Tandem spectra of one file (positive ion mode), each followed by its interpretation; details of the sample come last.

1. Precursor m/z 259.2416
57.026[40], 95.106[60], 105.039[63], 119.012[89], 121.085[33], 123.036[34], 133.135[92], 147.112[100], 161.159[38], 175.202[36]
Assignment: Tentative composition C19H31+. A better scan would help confirm this. Some main peaks are unassigned, so the spectrum may be mixed. Observed at 2540 s.

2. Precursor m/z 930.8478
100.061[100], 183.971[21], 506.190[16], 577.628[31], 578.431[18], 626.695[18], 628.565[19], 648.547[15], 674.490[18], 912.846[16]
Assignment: Tentative composition C59H112NO6+. Observed at 2540 s.

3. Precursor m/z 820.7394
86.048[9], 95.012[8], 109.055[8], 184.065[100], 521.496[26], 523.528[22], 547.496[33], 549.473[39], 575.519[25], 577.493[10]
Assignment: Tentative composition C51H98NO6+. Observed at 2540 s.

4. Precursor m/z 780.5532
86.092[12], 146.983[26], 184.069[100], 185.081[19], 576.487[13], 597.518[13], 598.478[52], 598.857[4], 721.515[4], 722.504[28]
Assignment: Tentative composition C44H79NO8P+. Observed at 2540 s.

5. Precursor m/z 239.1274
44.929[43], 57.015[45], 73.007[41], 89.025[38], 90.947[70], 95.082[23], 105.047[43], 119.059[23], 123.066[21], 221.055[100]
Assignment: Tentative composition C13H19O4+. A better scan would help confirm this. Some main peaks are unassigned, so the spectrum may be mixed. Observed at 2541 s.

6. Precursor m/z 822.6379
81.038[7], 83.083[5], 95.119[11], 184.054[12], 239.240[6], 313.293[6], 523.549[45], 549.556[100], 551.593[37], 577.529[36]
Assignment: Tentative composition C48H89NO7P+. Observed at 2541 s.

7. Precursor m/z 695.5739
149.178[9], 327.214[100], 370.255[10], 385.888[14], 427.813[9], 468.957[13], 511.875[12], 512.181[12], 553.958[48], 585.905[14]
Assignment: Ion formula C47H76NaO2+; adduct and structure open. This ion alone may not settle the call. Observed at 2541 s.

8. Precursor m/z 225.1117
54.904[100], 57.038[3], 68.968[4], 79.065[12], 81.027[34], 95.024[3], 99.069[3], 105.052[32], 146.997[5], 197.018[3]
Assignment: Tentative composition C12H17O4+. A better scan would help confirm this. Some main peaks are unassigned, so the spectrum may be mixed. Observed at 2541 s.

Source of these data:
Source: Homo sapiens
Mass spectrometer: Orbitrap Eclipse
Method: MS/MS in quadrupole linear ion trap
Material: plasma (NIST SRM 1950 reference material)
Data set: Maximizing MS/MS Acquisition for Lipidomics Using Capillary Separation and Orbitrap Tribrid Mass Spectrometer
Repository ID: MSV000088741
